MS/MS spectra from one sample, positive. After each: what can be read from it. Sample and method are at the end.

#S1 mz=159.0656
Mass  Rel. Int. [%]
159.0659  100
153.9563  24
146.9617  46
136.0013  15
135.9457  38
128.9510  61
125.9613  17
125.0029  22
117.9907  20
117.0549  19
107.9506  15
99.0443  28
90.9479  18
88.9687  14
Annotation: Small ions: 117.0549 C5H9O3+, 99.0443 C5H7O2+. Eluted at 0.9 min.

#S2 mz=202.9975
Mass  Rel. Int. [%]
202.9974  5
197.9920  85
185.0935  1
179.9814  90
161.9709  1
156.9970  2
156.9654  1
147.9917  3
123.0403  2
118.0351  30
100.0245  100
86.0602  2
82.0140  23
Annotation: Probably not a sample metabolite as such: magnesium adduct ion, MgC4H7N2O4S+. Eluted at 0.7 min.

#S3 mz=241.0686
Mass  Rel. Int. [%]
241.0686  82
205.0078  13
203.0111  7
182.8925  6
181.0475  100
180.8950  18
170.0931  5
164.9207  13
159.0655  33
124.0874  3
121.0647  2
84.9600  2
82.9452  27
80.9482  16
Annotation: Small ions: 159.0655 C7H11O4+. Eluted at 0.6 min.

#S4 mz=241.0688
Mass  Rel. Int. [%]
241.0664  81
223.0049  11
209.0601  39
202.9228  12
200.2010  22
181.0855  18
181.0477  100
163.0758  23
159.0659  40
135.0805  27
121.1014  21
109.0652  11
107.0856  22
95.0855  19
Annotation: Small ions: 135.0805 C9H11O+, 109.0652 C7H9O+, 107.0856 C8H11+, 95.0855 C7H11+. Eluted at 1.1 min.

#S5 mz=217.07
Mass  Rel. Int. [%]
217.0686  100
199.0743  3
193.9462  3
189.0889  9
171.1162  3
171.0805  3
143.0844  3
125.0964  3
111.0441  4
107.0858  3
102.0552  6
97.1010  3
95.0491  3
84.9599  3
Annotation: Reads as inorganic or metal-containing ion. This scan alone may not settle the call. Eluted at 0.8 min.

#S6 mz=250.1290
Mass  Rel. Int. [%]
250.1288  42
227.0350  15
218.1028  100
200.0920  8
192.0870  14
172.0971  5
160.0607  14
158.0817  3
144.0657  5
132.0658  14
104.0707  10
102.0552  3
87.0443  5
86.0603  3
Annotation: Small ions: 172.0971 C8H14NO3+, 160.0607 C6H10NO4+, 132.0658 C5H10NO3+, 104.0707 C4H10NO2+, 87.0443 C4H7O2+. Eluted at 1.1 min.

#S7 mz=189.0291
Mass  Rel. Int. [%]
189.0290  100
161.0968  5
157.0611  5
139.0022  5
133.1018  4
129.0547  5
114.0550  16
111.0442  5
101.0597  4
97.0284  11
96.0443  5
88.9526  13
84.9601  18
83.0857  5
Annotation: Small ions: 114.0550 C5H8NO2+, 111.0442 C6H7O2+. Eluted at 1.2 min.

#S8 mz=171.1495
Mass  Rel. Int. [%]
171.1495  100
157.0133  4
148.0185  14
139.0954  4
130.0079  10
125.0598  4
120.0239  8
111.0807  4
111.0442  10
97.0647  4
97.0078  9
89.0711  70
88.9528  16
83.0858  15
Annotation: Small ions: 111.0807 C7H11O+, 97.0647 C6H9O+, 89.0711 C3H9N2O+, 83.0858 C6H11+. Eluted at 1.1 min.

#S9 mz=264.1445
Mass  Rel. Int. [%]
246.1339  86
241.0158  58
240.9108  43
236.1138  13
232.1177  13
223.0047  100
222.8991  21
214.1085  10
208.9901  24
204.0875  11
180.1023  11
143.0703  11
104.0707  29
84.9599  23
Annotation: Small ions: 143.0703 C7H11O3+, 104.0707 C4H10NO2+. Eluted at 1.2 min.

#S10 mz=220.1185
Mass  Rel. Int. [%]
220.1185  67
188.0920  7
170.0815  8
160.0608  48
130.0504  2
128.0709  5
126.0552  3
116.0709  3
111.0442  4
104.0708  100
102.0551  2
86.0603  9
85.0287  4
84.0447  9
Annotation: Small ions: 160.0608 C6H10NO4+, 104.0708 C4H10NO2+, 86.0603 C4H8NO+, 84.0447 C4H6NO+. Eluted at 1.0 min.

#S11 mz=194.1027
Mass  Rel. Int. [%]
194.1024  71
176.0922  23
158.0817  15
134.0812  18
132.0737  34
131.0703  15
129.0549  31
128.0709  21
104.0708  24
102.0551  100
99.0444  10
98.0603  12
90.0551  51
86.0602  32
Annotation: Small ions: 134.0812 C5H12NO3+, 131.0703 C6H11O3+, 128.0709 C6H10NO2+, 104.0708 C4H10NO2+, 102.0551 C4H8NO2+, 90.0551 C3H8NO2+, 86.0602 C4H8NO+. Eluted at 0.8 min.

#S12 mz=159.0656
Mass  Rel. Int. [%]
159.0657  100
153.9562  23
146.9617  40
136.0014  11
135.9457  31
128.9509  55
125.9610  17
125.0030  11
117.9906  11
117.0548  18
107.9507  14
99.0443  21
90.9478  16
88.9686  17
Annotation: Reads as inorganic or metal-containing ion. Possibly formed in the source. Eluted at 1.0 min.

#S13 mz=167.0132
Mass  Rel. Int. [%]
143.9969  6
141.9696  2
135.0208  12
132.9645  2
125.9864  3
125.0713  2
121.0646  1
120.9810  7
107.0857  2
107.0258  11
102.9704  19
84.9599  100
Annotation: Reads as inorganic or metal-containing ion. Eluted at 0.7 min.

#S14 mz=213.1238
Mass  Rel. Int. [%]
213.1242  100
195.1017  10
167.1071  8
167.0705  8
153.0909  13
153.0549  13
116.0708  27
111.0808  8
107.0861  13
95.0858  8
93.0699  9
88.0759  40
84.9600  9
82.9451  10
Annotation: Small ions: 153.0549 C8H9O3+, 116.0708 C5H10NO2+, 111.0808 C7H11O+, 107.0861 C8H11+, 95.0858 C7H11+, 93.0699 C7H9+, 88.0759 C4H10NO+. Eluted at 1.2 min.

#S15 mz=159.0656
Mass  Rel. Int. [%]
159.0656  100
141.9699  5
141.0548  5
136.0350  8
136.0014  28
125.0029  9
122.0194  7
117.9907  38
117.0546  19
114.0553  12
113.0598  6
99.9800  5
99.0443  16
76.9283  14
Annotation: Small ions: 141.0548 C7H9O3+, 117.0546 C5H9O3+, 114.0553 C5H8NO2+, 113.0598 C6H9O2+, 99.0443 C5H7O2+. Eluted at 0.7 min.

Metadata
Source given for the study: environmental samples
Mass spectrometer: Q Exactive
Setting: coral reef, Moorea
Extract: solid-phase extraction (PPL)
Material: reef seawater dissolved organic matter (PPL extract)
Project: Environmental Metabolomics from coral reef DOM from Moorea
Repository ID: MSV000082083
